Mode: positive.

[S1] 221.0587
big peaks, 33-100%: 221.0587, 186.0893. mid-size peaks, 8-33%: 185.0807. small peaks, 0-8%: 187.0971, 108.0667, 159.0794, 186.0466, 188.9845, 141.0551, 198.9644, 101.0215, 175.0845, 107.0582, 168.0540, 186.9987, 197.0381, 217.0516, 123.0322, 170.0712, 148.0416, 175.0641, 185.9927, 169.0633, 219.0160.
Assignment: Ion C10H10ClN4+, likely [M+H]+ of C10H9ClN4; structure open. A better scan would help confirm this. Confidence 0.91. Eluted at 0.3 min.
Peak assignments: 221.0587 C10H10ClN4+ (precursor); 185.0807 C10H9N4+ (HCl lost)
Possible structures for C10H9ClN4 [M+H]+ (probability): 4-N-(6-chloropyridazin-3-yl)benzene-1,4-diamine, Nc1ccc(Nc2ccc(Cl)nn2)cc1 0.26; 4-N-(5-chloropyrimidin-2-yl)benzene-1,4-diamine, Nc1ccc(Nc2ncc(Cl)cn2)cc1 0.04; Nc1ccc(Nc2nccc(Cl)n2)cc1 (in silico) 0.03; other 0.67

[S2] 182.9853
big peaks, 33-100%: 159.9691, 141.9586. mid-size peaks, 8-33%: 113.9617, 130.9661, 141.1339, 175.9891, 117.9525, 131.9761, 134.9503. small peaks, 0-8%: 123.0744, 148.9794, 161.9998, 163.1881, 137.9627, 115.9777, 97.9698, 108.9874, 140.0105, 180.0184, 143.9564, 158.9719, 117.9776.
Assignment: Reads as inorganic or metal-containing ion. Confidence 0.80. Eluted at 0.3 min.

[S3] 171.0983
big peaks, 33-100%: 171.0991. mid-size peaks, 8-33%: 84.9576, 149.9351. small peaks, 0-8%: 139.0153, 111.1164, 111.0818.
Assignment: Ion formula probably C7H16NaO3+. This ion alone may not settle the call. Eluted at 1.8 min.

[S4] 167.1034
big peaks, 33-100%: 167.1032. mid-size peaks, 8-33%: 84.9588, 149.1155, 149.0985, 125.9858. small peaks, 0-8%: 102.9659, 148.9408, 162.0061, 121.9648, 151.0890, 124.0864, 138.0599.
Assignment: Ion formula probably C8H16NaO2+. A better scan would help confirm this. Eluted at 2.1 min.

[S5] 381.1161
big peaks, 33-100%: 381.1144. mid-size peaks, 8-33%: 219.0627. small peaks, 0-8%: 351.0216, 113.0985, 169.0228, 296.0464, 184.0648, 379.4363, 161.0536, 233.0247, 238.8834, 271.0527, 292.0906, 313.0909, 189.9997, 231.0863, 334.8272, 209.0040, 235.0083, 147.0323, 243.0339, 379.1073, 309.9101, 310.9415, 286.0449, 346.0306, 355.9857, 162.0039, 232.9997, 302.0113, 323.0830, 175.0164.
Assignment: Ion formula probably C16H22NaO9+. A better scan would help confirm this. Eluted at 2.0 min.

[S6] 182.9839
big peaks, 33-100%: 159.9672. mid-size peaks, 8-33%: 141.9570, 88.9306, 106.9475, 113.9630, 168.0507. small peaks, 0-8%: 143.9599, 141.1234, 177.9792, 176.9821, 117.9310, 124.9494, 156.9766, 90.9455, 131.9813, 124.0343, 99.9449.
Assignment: Reads as inorganic or metal-containing ion. Confidence 0.80. Eluted at 0.9 min.

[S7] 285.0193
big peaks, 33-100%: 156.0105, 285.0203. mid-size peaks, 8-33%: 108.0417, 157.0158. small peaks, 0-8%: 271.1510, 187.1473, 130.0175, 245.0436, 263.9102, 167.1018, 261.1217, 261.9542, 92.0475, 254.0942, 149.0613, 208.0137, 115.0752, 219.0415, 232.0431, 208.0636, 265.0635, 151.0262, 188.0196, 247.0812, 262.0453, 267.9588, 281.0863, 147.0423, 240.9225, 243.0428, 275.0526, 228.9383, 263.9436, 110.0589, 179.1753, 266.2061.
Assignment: [M+H]+ of C10H9ClN4O2S, probably Sulfachloropyridazine, Nc1ccc(S(=O)(=O)Nc2ccc(Cl)nn2)cc1. Likely class: Benzene and substituted derivatives. A better scan would help confirm this. Confidence 0.74. Eluted at 2.2 min.
Peak assignments: 285.0203 C10H10ClN4O2S+ (precursor); 156.0105 C6H6NO2S+ (piece *S(=O)(=O)c1ccc(N)cc1)
Possible structures for C10H9ClN4O2S [M+H]+ (probability): Sulfachloropyridazine, Nc1ccc(S(=O)(=O)Nc2ccc(Cl)nn2)cc1 0.74; Sulfaclozine, Nc1ccc(S(=O)(=O)Nc2cncc(Cl)n2)cc1 0.13; other 0.13

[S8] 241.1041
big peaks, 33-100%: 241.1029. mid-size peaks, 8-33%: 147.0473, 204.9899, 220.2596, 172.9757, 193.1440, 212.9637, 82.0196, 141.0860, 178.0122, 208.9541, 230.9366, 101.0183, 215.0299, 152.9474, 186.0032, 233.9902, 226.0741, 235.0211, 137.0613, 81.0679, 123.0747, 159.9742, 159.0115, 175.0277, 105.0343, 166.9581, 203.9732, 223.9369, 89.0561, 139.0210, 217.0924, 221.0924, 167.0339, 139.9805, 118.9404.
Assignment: The ion is C10H18NaO5+. This ion alone may not settle the call. Some main peaks are unassigned, so the spectrum may be mixed. Eluted at 2.8 min.

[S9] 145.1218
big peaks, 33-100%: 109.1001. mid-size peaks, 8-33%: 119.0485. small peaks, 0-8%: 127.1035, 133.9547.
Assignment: Ion C8H17O2+, likely [M+H]+ of C8H16O2; structure open. Confidence 0.90. Eluted at 2.2 min.
Peak assignments: 109.1001 C8H13+ (2 H2O lost)

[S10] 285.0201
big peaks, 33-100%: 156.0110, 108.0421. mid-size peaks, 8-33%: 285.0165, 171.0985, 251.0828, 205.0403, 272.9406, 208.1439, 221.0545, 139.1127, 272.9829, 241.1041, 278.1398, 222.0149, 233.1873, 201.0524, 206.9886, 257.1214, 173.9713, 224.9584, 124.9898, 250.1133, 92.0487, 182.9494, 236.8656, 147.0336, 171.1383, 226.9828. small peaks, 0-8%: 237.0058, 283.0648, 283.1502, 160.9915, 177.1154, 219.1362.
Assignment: [M+H]+ of C10H9ClN4O2S; best candidate, uncertain: Sulfachloropyridazine, Nc1ccc(S(=O)(=O)Nc2ccc(Cl)nn2)cc1. Eluted at 1.5 min.

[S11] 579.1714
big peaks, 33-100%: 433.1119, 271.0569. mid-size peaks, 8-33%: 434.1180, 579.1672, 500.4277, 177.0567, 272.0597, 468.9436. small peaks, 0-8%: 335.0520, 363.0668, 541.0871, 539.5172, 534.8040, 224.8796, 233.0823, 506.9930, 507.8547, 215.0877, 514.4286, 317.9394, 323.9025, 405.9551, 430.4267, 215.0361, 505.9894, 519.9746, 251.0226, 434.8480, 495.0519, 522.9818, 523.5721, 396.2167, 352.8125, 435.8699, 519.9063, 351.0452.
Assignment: Ion C27H31O14+, likely [M+H]+ of C27H30O14; structure open. Confidence 0.83. Eluted at 2.7 min.
Peak assignments: 579.1672 C27H31O14+ (precursor); 433.1119 C21H21O10+ (C6H10O4 lost); 251.0226 C4H11O12+

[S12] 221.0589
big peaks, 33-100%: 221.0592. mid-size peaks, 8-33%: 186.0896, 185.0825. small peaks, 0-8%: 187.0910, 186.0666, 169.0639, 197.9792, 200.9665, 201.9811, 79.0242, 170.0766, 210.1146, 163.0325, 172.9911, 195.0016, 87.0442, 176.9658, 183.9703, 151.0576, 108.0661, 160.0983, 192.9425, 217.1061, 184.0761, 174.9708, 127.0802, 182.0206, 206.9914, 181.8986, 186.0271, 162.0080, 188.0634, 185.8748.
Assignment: Ion C10H10ClN4+, likely [M+H]+ of C10H9ClN4; structure open. Confidence 0.83. Eluted at 1.3 min.
Peak assignments: 221.0592 C10H10ClN4+ (precursor); 185.0825 C10H9N4+ (HCl lost)

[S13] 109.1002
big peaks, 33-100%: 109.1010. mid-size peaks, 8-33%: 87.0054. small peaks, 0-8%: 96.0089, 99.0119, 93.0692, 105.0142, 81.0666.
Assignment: Ion formula probably C8H13+. A better scan would help confirm this. Eluted at 2.2 min.

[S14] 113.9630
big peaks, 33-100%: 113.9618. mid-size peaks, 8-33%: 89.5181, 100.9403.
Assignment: Likely iron adduct ion: FeC2H4NO+. A better scan would help confirm this. Confidence 0.94. Eluted at 2.6 min.

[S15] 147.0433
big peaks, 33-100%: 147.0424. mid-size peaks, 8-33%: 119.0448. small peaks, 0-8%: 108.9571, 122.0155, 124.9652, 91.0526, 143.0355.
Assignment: The ion is C9H7O2+. A better scan would help confirm this. Eluted at 2.9 min.

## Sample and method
Sample origin: Citrus medica
MS platform: maXis 4G
Strain: Citron
Material: leaf
Extract: ethanol
Study: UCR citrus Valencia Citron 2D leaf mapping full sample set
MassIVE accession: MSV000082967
